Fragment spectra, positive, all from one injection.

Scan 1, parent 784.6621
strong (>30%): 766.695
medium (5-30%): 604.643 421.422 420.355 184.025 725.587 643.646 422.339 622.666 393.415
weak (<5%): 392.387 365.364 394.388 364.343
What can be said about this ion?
Ion formula probably C46H90NO8+. This scan alone may not settle the call. Much of the strong signal is not assigned to this ion. Retention time: 1401 s.

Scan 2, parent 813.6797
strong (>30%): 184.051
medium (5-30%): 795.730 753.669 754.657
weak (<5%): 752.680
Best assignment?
Probably SM 42:2;O2, C47H93N2O6P, as [M+H]+. This scan alone may not settle the call. Confidence 0.71. Retention time: 1405 s.

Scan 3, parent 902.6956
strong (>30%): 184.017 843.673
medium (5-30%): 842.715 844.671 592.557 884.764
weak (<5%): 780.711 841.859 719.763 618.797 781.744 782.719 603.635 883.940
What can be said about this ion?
Ion formula probably C54H97NO7P+. This scan alone may not settle the call. Retention time: 1409 s.

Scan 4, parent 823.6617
strong (>30%): 640.600 764.592 [C43H84NNaO6P+ (C3H9N lost)] 641.603
medium (5-30%): 765.595 146.982 [C2H5NaO4P+]
weak (<5%): 823.666 [precursor] 618.618 600.607
What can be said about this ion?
C46H93N2NaO6P+; most likely C46H93N2O6P as [M+Na]+. No structure assigned. Likely class: Sphingolipids. Confidence 0.90. Retention time: 1412 s.

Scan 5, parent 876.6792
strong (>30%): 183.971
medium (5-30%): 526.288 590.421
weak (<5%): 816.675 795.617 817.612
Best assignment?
Ion formula probably C52H95NO7P+. This scan alone may not settle the call. Much of the strong signal is not assigned to this ion. Retention time: 1412 s.

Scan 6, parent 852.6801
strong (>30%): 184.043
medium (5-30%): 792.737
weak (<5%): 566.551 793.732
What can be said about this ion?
Ion formula probably C50H95NO7P+. This scan alone may not settle the call. Confidence 0.71. Retention time: 1425 s.

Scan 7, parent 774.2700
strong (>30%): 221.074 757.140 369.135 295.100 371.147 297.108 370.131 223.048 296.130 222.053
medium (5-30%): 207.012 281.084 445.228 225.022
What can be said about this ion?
Reads as siloxane background ion. This scan alone may not settle the call. Confidence 0.93. Retention time: 1426 s.

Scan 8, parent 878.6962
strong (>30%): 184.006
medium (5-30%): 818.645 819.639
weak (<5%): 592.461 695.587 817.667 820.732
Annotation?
Ion formula probably C52H97NO7P+. This scan alone may not settle the call. Confidence 0.70. Retention time: 1428 s.

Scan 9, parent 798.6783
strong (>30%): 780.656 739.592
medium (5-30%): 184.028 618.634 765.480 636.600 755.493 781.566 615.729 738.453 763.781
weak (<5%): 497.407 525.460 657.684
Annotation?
Ion formula C47H92NO8+; adduct and structure open. This scan alone may not settle the call. Retention time: 1434 s.

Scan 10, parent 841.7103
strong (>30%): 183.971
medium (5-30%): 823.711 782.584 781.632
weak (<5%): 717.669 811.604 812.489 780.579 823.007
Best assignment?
Ion formula C49H98N2O6P+; adduct and structure open. This scan alone may not settle the call. Much of the strong signal is not assigned to this ion. Retention time: 1436 s.

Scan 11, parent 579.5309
strong (>30%): 579.533 [precursor] 95.085 [C7H11+] 109.101 [C8H13+]
medium (5-30%): 123.117 [C9H15+] 97.101 [C7H13+] 239.236 [C16H31O+] 137.132 [C10H17+] 111.116 [C8H15+] 267.268 [C18H35O+]
weak (<5%): 151.148 [C11H19+] 125.132 [C9H17+] 221.226 [C16H29+] 165.163 [C12H21+] 249.257 [C18H33+]
Identity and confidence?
Ion formula probably C37H71O4+. Retention time: 1440 s.

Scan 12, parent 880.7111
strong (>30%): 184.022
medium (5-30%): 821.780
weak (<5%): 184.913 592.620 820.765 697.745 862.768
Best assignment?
Ion formula probably C52H99NO7P+. Much of the strong signal is not assigned to this ion. Retention time: 1445 s.

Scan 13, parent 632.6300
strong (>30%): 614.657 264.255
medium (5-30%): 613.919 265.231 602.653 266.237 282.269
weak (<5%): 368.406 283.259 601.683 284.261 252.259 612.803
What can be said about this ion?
Ion formula C42H82NO2+; adduct and structure open. This scan alone may not settle the call. Much of the strong signal is not assigned to this ion. Retention time: 1456 s.

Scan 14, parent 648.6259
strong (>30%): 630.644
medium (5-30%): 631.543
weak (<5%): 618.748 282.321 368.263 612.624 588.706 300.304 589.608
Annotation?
Reads as inorganic or metal-containing ion. Confidence 0.80. Retention time: 1457 s.

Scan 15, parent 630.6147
strong (>30%): 262.253 [C18H32N+]
medium (5-30%): 264.268 [C18H34N+] 280.263 [C18H34NO+] 250.253 [C17H32N+] 263.256 282.279 [C18H36NO+]
weak (<5%): 252.269 [C17H34N+] 265.271 281.266 368.388 612.607 630.618 [precursor] 251.256 95.085
Annotation?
Tentatively the lipid Cer 42:2;O2 (C42H81NO3, [M+H-H2O]+). Confidence 0.65. Retention time: 1461 s.

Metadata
Organism or sample type: Homo sapiens
Mass spectrometer: LTQ Velos ETD
Sample: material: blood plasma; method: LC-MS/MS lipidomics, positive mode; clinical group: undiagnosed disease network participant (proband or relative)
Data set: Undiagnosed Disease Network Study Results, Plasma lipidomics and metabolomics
